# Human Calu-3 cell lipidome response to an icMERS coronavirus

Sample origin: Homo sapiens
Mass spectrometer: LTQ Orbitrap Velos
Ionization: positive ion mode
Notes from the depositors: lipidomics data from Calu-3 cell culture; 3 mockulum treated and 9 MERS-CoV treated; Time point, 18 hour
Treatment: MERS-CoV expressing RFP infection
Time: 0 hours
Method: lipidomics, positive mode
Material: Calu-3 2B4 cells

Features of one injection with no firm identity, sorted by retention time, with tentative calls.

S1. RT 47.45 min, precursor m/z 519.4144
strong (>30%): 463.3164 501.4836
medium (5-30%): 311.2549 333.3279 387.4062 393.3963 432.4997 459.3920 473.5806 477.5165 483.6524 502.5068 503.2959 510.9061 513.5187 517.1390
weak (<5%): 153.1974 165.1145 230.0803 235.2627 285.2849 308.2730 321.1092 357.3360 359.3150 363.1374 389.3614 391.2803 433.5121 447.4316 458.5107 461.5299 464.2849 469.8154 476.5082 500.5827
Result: Best ion formula, uncertain: C31H55N2O4+. This scan alone may not settle the call. Much of the strong signal is not assigned to this ion.

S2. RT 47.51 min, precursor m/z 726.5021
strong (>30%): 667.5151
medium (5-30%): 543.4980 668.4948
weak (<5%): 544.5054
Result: Best ion formula, uncertain: C38H74NNaO8P+. This scan alone may not settle the call.

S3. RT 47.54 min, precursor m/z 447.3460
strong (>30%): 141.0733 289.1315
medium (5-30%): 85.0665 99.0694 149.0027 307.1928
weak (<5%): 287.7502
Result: Best ion formula, uncertain: C28H47O4+. Much of the strong signal is not assigned to this ion.

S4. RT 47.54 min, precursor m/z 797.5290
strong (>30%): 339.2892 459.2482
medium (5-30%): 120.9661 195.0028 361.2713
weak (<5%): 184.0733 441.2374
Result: Best ion formula, uncertain: C42H79NaO10P+.
Peak formulas, by exact mass: 195.0028: C3H9NaO6P+ | 339.2892: C21H39O3+ | 361.2713: C21H38NaO3+ | 459.2482: C21H41NaO7P+

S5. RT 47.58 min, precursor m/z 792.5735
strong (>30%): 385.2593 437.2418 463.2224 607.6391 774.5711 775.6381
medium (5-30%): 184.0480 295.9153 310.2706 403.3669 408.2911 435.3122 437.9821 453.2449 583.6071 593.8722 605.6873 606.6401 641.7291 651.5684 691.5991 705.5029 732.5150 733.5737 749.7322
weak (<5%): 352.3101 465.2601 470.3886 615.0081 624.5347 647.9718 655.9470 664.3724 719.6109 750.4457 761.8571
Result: Best ion formula, uncertain: C42H83NO10P+.

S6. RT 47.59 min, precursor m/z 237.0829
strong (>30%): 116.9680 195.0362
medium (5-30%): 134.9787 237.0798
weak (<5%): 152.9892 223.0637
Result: Probably not a sample metabolite as such: calcium adduct ion, CaC8H21O3S+.

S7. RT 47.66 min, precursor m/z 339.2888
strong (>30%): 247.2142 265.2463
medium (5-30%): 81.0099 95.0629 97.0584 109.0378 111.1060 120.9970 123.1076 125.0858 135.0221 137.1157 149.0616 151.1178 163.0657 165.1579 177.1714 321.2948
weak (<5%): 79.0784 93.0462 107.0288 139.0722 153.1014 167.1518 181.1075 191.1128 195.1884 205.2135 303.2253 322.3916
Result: Best ion formula, uncertain: C21H39O3+. This scan alone may not settle the call.

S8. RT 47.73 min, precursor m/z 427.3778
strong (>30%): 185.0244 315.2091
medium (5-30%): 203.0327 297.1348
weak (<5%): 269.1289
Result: Ion formula C26H51O4+; adduct and structure open. This scan alone may not settle the call. Much of the strong signal is not assigned to this ion.

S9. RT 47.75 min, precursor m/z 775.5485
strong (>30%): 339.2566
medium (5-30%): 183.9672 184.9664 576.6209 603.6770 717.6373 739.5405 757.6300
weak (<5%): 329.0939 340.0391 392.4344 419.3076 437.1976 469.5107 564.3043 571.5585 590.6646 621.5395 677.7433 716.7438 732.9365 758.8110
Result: Best ion formula, uncertain: C42H80O10P+. This scan alone may not settle the call. Much of the strong signal is not assigned to this ion.

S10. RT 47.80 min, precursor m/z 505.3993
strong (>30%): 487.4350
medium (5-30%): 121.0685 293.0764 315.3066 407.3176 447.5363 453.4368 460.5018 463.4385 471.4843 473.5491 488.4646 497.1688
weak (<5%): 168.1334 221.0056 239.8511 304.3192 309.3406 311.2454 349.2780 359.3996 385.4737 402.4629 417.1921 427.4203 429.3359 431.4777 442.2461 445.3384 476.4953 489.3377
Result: Best ion formula, uncertain: C30H53N2O4+. This scan alone may not settle the call. Much of the strong signal is not assigned to this ion.

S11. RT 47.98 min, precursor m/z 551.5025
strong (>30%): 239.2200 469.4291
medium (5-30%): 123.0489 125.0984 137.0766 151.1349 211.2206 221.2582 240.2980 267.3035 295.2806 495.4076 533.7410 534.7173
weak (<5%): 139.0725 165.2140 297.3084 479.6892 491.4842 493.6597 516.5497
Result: Ion formula C35H67O4+; adduct and structure open. This scan alone may not settle the call.

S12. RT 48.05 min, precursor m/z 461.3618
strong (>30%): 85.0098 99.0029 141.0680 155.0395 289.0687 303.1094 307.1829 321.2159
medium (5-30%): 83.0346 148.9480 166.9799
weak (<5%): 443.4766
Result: Best ion formula, uncertain: C29H49O4+. Another ion of the same compound would help confirm this. Much of the strong signal is not assigned to this ion.

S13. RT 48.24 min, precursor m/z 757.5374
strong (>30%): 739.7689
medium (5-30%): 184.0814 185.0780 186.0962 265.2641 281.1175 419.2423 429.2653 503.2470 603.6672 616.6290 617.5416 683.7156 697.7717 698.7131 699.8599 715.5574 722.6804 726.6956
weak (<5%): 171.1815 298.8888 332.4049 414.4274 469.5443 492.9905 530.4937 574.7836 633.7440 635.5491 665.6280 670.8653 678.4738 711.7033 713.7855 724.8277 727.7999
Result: Best ion formula, uncertain: C42H78O9P+. This scan alone may not settle the call. Much of the strong signal is not assigned to this ion.

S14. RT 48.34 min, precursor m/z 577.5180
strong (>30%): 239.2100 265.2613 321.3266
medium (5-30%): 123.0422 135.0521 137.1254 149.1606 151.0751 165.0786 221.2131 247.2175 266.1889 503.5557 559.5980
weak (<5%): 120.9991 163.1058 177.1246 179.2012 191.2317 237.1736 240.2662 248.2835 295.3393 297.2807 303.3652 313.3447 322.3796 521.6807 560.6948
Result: Ion formula C37H69O4+; adduct and structure open. This scan alone may not settle the call.

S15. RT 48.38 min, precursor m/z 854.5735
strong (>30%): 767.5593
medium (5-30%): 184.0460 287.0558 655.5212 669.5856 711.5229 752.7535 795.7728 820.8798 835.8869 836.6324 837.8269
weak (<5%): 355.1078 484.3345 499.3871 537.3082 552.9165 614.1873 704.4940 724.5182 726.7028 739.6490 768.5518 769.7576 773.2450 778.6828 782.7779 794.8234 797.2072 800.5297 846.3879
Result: Best ion formula, uncertain: C43H85NO13P+. This scan alone may not settle the call.

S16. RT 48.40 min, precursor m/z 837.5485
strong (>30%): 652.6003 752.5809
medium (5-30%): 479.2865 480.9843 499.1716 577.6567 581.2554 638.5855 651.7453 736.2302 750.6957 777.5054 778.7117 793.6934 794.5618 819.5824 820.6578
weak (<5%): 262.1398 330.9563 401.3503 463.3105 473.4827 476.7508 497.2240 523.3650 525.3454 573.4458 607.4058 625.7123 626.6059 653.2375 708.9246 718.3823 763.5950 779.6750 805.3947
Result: Best ion formula, uncertain: C43H82O13P+. Another ion of the same compound would help confirm this. Much of the strong signal is not assigned to this ion.
